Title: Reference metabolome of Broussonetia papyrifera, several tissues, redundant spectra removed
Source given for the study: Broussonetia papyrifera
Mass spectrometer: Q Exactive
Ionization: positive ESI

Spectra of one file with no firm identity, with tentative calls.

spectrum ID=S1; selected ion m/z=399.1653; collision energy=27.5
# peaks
* m/z = 71.0500 intensity = 66 id = C4H7O+
* m/z = 79.0551 intensity = 64 id = C6H7+
* m/z = 91.0548 intensity = 118 id = C7H7+
* m/z = 93.0704 intensity = 78 id = C7H9+
* m/z = 95.0863 intensity = 87 id = C7H11+
* m/z = 99.0447 intensity = 140 id = C5H7O2+
* m/z = 105.0704 intensity = 999 id = C8H9+
* m/z = 119.0860 intensity = 64 id = C9H11+
* m/z = 123.0809 intensity = 103 id = C8H11O+
* m/z = 133.1014 intensity = 566 id = C10H13+
* m/z = 161.0963 intensity = 427 id = C11H13O+
* m/z = 163.1118 intensity = 310 id = C11H15O+
* m/z = 179.1068 intensity = 582 id = C11H15O2+
* m/z = 381.2790 intensity = 77
//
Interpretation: Ion C19H27O9+, likely [M+H]+ of C19H26O9; structure open.

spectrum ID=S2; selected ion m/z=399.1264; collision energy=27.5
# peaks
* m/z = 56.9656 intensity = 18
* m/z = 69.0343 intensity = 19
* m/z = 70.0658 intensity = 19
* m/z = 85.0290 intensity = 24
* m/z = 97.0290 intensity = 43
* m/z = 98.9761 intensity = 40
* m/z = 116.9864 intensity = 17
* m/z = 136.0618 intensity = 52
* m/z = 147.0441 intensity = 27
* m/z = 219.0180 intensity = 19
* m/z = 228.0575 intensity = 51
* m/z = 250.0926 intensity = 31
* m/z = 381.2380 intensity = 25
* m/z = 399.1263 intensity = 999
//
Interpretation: Low-mass fragments fit 136.0618 C5H6N5+, 97.0290 C5H5O2+, 85.0290 C4H5O2+, 70.0658 C4H8N+. Commonly read as 136.0618 (protonated adenine), 70.0658 (proline immonium), though other structures fit.

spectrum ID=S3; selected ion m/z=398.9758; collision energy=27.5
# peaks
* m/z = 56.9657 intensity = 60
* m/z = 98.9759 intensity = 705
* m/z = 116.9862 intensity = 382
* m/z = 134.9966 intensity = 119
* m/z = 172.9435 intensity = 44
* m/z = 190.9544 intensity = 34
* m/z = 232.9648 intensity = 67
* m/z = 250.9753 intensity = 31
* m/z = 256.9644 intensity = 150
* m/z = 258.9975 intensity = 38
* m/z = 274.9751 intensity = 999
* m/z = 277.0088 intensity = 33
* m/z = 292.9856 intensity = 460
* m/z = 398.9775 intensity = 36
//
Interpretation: Likely inorganic or metal-containing ion.

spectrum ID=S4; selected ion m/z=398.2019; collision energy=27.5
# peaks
* m/z = 57.0344 intensity = 366 id = C3H5O+
* m/z = 61.0293 intensity = 141 id = C2H5O2+
* m/z = 69.0343 intensity = 333 id = C4H5O+
* m/z = 69.0707 intensity = 524 id = C5H9+
* m/z = 73.0292 intensity = 742 id = C3H5O2+
* m/z = 85.0291 intensity = 999 id = C4H5O2+
* m/z = 97.0290 intensity = 627 id = C5H5O2+
* m/z = 115.0395 intensity = 518 id = C5H7O3+
* m/z = 127.0392 intensity = 371 id = C6H7O3+
* m/z = 133.0497 intensity = 145 id = C5H9O4+
* m/z = 145.0497 intensity = 585 id = C6H9O4+
* m/z = 163.0604 intensity = 403 id = C6H11O5+
* m/z = 241.0709 intensity = 114
* m/z = 295.1024 intensity = 189 id = C11H19O9+
//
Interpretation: [M+NH4]+ of C16H28O10; a weak lead is C=C(C)CCOC1OC(COC2OCC(O)C(O)C2O)C(O)C(O)C1O or something close to it. Class: Fatty Acyls.

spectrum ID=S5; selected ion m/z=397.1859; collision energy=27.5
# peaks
* m/z = 55.0551 intensity = 222 id = C4H7+
* m/z = 67.0550 intensity = 222 id = C5H7+
* m/z = 79.0549 intensity = 314 id = C6H7+
* m/z = 81.0706 intensity = 304 id = C6H9+
* m/z = 91.0549 intensity = 236 id = C7H7+
* m/z = 93.0704 intensity = 231 id = C7H9+
* m/z = 105.0703 intensity = 241 id = C8H9+
* m/z = 135.0442 intensity = 243 id = C8H7O2+
* m/z = 163.0392 intensity = 999 id = C9H7O3+
* m/z = 175.0393 intensity = 231 id = C10H7O3+
* m/z = 243.1022 intensity = 386
* m/z = 261.1118 intensity = 251
* m/z = 293.1380 intensity = 424
* m/z = 333.1332 intensity = 512
//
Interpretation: Ion C20H29O8+, likely [M+H]+ of C20H28O8; structure open.

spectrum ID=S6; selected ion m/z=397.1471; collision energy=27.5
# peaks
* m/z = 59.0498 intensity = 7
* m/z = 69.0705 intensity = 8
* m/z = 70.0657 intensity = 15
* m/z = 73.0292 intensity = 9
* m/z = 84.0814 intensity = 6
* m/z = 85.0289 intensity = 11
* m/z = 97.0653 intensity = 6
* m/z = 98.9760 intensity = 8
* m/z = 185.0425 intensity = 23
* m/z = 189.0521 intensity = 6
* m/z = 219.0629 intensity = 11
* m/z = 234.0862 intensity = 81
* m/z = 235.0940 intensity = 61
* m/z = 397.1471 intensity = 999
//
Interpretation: Mass differences fit C6H10O5 to 235.0940. Low-mass fragments fit 97.0653 C6H9O+, 85.0289 C4H5O2+, 84.0814 C5H10N+, 70.0657 C4H8N+, 69.0705 C5H9+, 59.0498 C3H7O+. Commonly read as 70.0657 (proline immonium), though other structures fit.

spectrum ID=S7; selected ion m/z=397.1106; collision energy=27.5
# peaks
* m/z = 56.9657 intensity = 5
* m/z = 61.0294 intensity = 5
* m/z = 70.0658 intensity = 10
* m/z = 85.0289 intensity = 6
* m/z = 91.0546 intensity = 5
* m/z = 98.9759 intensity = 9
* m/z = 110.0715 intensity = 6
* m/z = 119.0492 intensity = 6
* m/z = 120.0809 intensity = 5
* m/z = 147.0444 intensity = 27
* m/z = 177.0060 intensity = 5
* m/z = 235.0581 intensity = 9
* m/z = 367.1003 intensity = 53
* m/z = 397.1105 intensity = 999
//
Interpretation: Mass differences fit CH2O to 367.1003, C6H10O5 to 235.0581. Tentative formulas, best first: C14H17N6O8+ (score 0.57, explains 82%). If right, neutral C14H16N6O8, [M+H]+. If C14H17N6O8+: main product ions: 367.1003 C13H15N6O7+, 235.0581 C8H7N6O3+, 147.0444 C9H7O2+, 120.0809 C8H10N+, 119.0492 C8H7O+, 110.0715 C5H8N3+, 91.0546 C7H7+, 85.0289 C4H5O2+, 70.0658 C4H8N+, 61.0294 C2H5O2+.

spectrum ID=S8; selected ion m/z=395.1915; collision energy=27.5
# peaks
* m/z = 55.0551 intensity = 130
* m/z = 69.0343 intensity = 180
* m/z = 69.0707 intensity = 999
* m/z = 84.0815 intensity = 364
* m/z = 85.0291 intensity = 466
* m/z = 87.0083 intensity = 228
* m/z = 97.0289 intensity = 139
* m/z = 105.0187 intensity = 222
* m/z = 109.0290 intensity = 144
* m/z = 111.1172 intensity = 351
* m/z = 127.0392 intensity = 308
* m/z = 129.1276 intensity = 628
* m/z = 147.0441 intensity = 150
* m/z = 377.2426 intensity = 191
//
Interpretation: Low-mass fragments fit 129.1276 C8H17O+, 127.0392 C6H7O3+, 111.1172 C8H15+, 109.0290 C6H5O2+, 105.0187 C3H5O4+, 97.0289 C5H5O2+, 87.0083 C3H3O3+, 85.0291 C4H5O2+, 84.0815 C5H10N+. Commonly read as 84.0815 (lysine or pipecolate immonium), though other structures fit.
